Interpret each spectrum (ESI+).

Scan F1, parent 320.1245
> 60 % | 159.092 [C10H11N2+]
25–60 % | 303.097 [C15H15N2O5+ (loss of NH3)] 144.081 [C10H10N+] 132.081 [C9H10N+] 170.060 [C11H8NO+] 130.065 [C9H8N+]
5–25 % | 72.081 [C4H10N+] 143.118 86.097 [C5H12N+] 169.134 88.040 [C3H6NO2+] 142.065 [C10H8N+]
≤ 5 % | 120.081 [C8H10N+] 217.137
-> [M+H]+ of C15H17N3O5; a weak lead is Tryptophyl-Aspartate, NC(Cc1c[nH]c2ccccc12)C(=O)NC(CC(=O)O)C(=O)O or something close to it. Likely class: Carboxylic acids and derivatives. Retention 404 s.
Candidates for C15H17N3O5 [M+H]+, with the chance of each: Tryptophyl-Aspartate, NC(Cc1c[nH]c2ccccc12)C(=O)NC(CC(=O)O)C(=O)O: 70% | none of these: 30%

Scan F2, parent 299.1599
> 60 % | 299.160 [precursor]
5–25 % | 163.087 [C9H11N2O+] 267.134 [C13H19N2O4+ (loss of CH4O)] 87.044 [C4H7O2+] 181.097 [C9H13N2O2+] 213.124 [C10H17N2O3+ (loss of C4H6O2)] 281.172 121.076 [C7H9N2+] 195.113 [C10H15N2O2+] 135.092 [C8H11N2+] 70.066 [C4H8N+]
≤ 5 % | 84.081 [C5H10N+] 139.087 [C7H11N2O+] 86.097 [C5H12N+]
-> Best ion formula, uncertain: C14H23N2O5+. Retention 434 s.

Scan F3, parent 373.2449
> 60 % | 86.097 [C5H12N+] 147.077 [C5H11N2O3+]
25–60 % | 130.050 [C5H8NO3+]
5–25 % | 199.181 [C11H23N2O+] 84.045 [C4H6NO+] 70.066 [C4H8N+] 260.161 [C11H22N3O4+] 72.081 [C4H10N+] 227.176 [C12H23N2O2+] 84.081 [C5H10N+]
≤ 5 % | 101.071 [C4H9N2O+] 116.071 [C5H10NO2+] 129.102 130.087
-> [M+H]+ of C17H32N4O5; a weak lead is Ile-Ile-Gln, CCC(C)C(N)C(=O)NC(C(=O)NC(CCC(N)=O)C(=O)O)C(C)CC or something close to it. Retention 441 s.
Candidates for C17H32N4O5 [M+H]+, with the chance of each: Ile-Ile-Gln, CCC(C)C(N)C(=O)NC(C(=O)NC(CCC(N)=O)C(=O)O)C(C)CC: 9% | Ile-Leu-Gln, CCC(C)C(N)C(=O)NC(CC(C)C)C(=O)NC(CCC(N)=O)C(=O)O: 4% | Leu-Leu-Gln, CC(C)CC(N)C(=O)NC(CC(C)C)C(=O)NC(CCC(N)=O)C(=O)O: 3% | none of these: 84%

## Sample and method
Organism: Solanum lycopersicum
MS platform: Q Exactive
Material: Endocarp
Extract: methanol-water (1:1)
Method: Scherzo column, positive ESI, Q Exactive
Project: Tomato Endophyte Positive Mode
